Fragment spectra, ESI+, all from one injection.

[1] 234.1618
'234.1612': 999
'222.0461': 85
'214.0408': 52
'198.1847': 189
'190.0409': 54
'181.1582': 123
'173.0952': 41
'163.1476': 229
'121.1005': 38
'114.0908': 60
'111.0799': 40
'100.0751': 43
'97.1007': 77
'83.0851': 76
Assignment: Best ion formula, uncertain: C12H25ClNO+. Estimated probability 0.79. RT 8.7 min.
Peak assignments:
- 234.1612 C12H25ClNO+ precursor
- 198.1847 C12H24NO+
- 121.1005 C9H13+
- 114.0908 C6H12NO+
- 111.0799 C7H11O+
- 100.0751 C5H10NO+
- 97.1007 C7H13+
- 83.0851 C6H11+

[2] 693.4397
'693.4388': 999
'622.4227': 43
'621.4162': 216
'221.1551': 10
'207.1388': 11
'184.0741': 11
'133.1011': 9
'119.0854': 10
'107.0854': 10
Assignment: Best ion formula, uncertain: C33H66NaO13+. Estimated probability 0.60. RT 8.7 min.
Peak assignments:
- 693.4388 C33H66NaO13+ precursor
- 621.4162 C30H62NaO11+
- 133.1011 C10H13+
- 119.0854 C9H11+
- 107.0854 C8H11+
Candidates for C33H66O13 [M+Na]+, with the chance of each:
- CCCCCCCCCCOCCOCCOCCOCCOCCOCCOCCOCCOCCOCCOCCC(=O)O, p=46%
- other, p=54%

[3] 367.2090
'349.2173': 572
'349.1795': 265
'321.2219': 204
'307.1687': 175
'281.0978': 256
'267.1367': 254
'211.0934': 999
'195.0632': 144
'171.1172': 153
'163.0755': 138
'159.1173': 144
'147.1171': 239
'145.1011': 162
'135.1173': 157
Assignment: Best ion formula, uncertain: C18H32NaO6+. Estimated probability 0.63. RT 8.7 min.
Peak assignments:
- 281.0978 C12H18NaO6+
- 211.0934 C9H16NaO4+
- 163.0755 C10H11O2+
- 147.1171 C11H15+
- 145.1011 C11H13+

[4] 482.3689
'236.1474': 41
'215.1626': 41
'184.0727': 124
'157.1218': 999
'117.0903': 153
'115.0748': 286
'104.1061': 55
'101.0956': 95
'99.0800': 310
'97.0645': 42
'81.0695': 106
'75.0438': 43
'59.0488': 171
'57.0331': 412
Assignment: Likely formula C24H48O8 ([M+NH4]+, ion C24H52NO8+). Estimated probability 0.86. RT 8.8 min.
Peak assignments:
- 236.1474 C10H22NO5+
- 215.1626 C12H23O3+
- 184.0727 C9H12O4+•
- 157.1218 C9H17O2+
- 117.0903 C6H13O2+
- 115.0748 C6H11O2+
- 101.0956 C6H13O+
- 99.0800 C6H11O+
- 97.0645 C6H9O+
- 81.0695 C6H9+
- 75.0438 C3H7O2+
- 59.0488 C3H7O+
- 57.0331 C3H5O+
Candidates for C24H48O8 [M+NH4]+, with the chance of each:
- C=CCOCC(C)OCC(C)OCC(C)OCC(C)OCC(C)OCC(C)OCC(C)O (in silico), p=22%
- other, p=78%

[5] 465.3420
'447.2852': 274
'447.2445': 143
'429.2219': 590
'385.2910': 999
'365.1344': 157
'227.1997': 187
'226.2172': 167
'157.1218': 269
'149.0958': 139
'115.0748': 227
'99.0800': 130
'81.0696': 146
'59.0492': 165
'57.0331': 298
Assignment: Likely formula C24H48O8 ([M+H]+, ion C24H49O8+). A better scan would help confirm this. Estimated probability 0.74. RT 8.8 min.
Peak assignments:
- 227.1997 C14H27O2+
- 157.1218 C9H17O2+
- 149.0958 C10H13O+
- 115.0748 C6H11O2+
- 99.0800 C6H11O+
- 81.0696 C6H9+
- 59.0492 C3H7O+
- 57.0331 C3H5O+

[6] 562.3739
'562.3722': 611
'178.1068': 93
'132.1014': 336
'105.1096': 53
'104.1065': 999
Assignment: Tentatively LDGCC 22:6, CCC=CCC=CCC=CCC=CCC=CCC=CCCC(=O)OCC(O)COC(OCC[N+](C)(C)C)C(=O)[O-] or a related isomer (C32H51NO7, [M+H]+). Estimated probability 0.66. RT 8.9 min.
Peak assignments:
- 562.3722 C32H52NO7+ precursor
- 178.1068 C7H16NO4+
- 132.1014 C6H14NO2+
- 104.1065 C5H14NO+
Candidates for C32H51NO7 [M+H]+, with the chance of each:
- LDGCC 22:6, CCC=CCC=CCC=CCC=CCC=CCC=CCCC(=O)OCC(O)COC(OCC[N+](C)(C)C)C(=O)[O-], p=66%
- CCC=CCC=CCC=CCC=CCC=CCC=CCCC(=O)OC(CO)COC(OCC[N+](C)(C)C)C(=O)[O-] (in silico), p=3%
- other, p=31%

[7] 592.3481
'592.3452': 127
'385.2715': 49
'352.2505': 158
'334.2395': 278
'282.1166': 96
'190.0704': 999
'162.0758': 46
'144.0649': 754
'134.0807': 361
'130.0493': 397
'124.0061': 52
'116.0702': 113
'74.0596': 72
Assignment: Small ions: 144.0649 C6H10NO3+, 134.0807 C5H12NO3+, 130.0493 C5H8NO3+, 116.0702 C5H10NO2+, 74.0596 C3H8NO+. RT 8.9 min.

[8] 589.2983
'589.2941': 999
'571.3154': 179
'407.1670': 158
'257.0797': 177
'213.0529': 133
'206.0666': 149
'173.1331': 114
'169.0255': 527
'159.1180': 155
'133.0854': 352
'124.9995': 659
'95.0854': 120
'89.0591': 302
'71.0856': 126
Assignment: Best ion formula, uncertain: C30H46NaO10+. A better scan would help confirm this. Estimated probability 0.80. RT 9.0 min.
Peak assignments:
- 589.2941 C30H46NaO10+ precursor
- 407.1670 C19H28NaO8+
- 257.0797 C15H13O4+
- 213.0529 C13H9O3+
- 169.0255 C9H6NaO2+
- 133.0854 C6H13O3+
- 95.0854 C7H11+
- 89.0591 C4H9O2+
- 71.0856 C5H11+

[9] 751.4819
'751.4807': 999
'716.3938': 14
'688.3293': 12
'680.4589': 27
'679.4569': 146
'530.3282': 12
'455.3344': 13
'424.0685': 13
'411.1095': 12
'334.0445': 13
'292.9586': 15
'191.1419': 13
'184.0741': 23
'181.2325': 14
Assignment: Likely formula C36H72O14 ([M+Na]+, ion C36H72NaO14+). This ion alone may not settle the call. Estimated probability 0.79. RT 9.0 min.
Peak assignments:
- 751.4807 C36H72NaO14+ precursor
- 679.4569 C33H68NaO12+
- 411.1095 C13H24NaO13+
- 191.1419 C13H19O+

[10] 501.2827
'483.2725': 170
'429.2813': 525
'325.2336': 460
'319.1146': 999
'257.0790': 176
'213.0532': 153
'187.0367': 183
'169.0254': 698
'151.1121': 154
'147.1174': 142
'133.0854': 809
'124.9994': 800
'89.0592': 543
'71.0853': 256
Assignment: Best ion formula, uncertain: C27H42NaO7+. A better scan would help confirm this. Estimated probability 0.80. RT 9.0 min.
Peak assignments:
- 325.2336 C17H34NaO4+
- 319.1146 C15H20NaO6+
- 257.0790 C15H13O4+
- 213.0532 C13H9O3+
- 187.0367 C9H8NaO3+
- 169.0254 C9H6NaO2+
- 151.1121 C10H15O+
- 71.0853 C5H11+

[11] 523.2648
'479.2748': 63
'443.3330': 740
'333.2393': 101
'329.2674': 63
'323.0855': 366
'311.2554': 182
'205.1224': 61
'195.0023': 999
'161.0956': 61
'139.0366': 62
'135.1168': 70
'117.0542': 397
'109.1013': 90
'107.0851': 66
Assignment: A weak lead: LPG 16:0;O, C22H45O10P, [M+Na]+. A better scan would help confirm this. Estimated probability 0.72. RT 9.0 min.
Peak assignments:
- 329.2674 C19H37O4+
- 323.0855 C10H21NaO8P+
- 311.2554 C17H36NaO3+
- 205.1224 C13H17O2+
- 195.0023 C3H9NaO6P+
- 161.0956 C11H13O+
- 139.0366 C5H8NaO3+
- 135.1168 C10H15+
- 117.0542 C5H9O3+
- 109.1013 C8H13+
- 107.0851 C8H11+

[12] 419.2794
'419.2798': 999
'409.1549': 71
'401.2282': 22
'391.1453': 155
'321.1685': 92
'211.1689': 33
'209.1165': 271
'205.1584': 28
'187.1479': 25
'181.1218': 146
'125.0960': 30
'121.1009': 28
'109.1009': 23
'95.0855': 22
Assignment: Likely smenopyrone, CCc1oc(C(C)C(O)C(C)C2=C(C)C(=O)C(C)C(C(C)CC)O2)c(C)c(=O)c1C (C25H38O5, [M+H]+). Estimated probability 0.84. RT 9.1 min.
Peak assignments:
- 419.2798 C25H39O5+ precursor
- 321.1685 C18H25O5+
- 211.1689 C13H23O2+ (*C(C)C1=C(C)C(=O)C(C)C(C(C)CC)O1)
- 209.1165 C12H17O3+ (*C(O)C(C)c1oc(CC)c(C)c(=O)c1C)
- 205.1584 C14H21O+
- 187.1479 C14H19+
- 181.1218 C11H17O2+
- 125.0960 C8H13O+
- 121.1009 C9H13+
- 109.1009 C8H13+
- 95.0855 C7H11+
Candidates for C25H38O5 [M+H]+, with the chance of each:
- smenopyrone, CCc1oc(C(C)C(O)C(C)C2=C(C)C(=O)C(C)C(C(C)CC)O2)c(C)c(=O)c1C, p=84%
- other, p=16%

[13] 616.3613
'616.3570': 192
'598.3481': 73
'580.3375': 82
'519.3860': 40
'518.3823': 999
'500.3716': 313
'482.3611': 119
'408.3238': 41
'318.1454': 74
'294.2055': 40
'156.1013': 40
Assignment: Losses from the precursor: H3PO4 to 518.3823. Tentative formulas, best first: C33H55KNO7+ (96% of fragment height). RT 9.1 min.

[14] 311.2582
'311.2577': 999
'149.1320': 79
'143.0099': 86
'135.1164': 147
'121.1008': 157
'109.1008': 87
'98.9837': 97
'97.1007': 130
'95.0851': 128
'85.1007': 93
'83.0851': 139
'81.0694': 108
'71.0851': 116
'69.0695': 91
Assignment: Likely formula C19H36O4 ([M+H-H2O]+, ion C19H35O3+). Estimated probability 0.87. RT 9.2 min.
Peak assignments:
- 311.2577 C19H35O3+ precursor
- 149.1320 C11H17+
- 135.1164 C10H15+
- 121.1008 C9H13+
- 109.1008 C8H13+
- 97.1007 C7H13+
- 95.0851 C7H11+
- 85.1007 C6H13+
- 83.0851 C6H11+
- 81.0694 C6H9+
- 71.0851 C5H11+
- 69.0695 C5H9+

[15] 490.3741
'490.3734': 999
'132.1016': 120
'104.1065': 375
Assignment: Likely LDGCC 16:0, CCCCCCCCCCCCCCCC(=O)OCC(O)COC(OCC[N+](C)(C)C)C(=O)[O-] or a close isomer (C26H51NO7, [M+H]+). Estimated probability 0.83. RT 9.2 min.
Peak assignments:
- 490.3734 C26H52NO7+ precursor
- 132.1016 C6H14NO2+
- 104.1065 C5H14NO+
Candidates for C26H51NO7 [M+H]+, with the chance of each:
- LDGCC 16:0, CCCCCCCCCCCCCCCC(=O)OCC(O)COC(OCC[N+](C)(C)C)C(=O)[O-], p=83%
- other, p=17%

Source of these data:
Source given for the study: environmental samples
Mass spectrometer: LTQ Orbitrap Elite
Study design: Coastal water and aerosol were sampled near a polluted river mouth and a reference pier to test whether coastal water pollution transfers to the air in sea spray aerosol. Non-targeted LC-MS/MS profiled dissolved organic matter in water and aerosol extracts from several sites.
Method: LC-MS/MS positive mode, LTQ Orbitrap Elite
Latitude and longitude as deposited: 32.54 N, 117.13 W
Setting: surf zone
Site: Border Field
Material: seawater or river water
Extract: PPL solid-phase extraction
Study: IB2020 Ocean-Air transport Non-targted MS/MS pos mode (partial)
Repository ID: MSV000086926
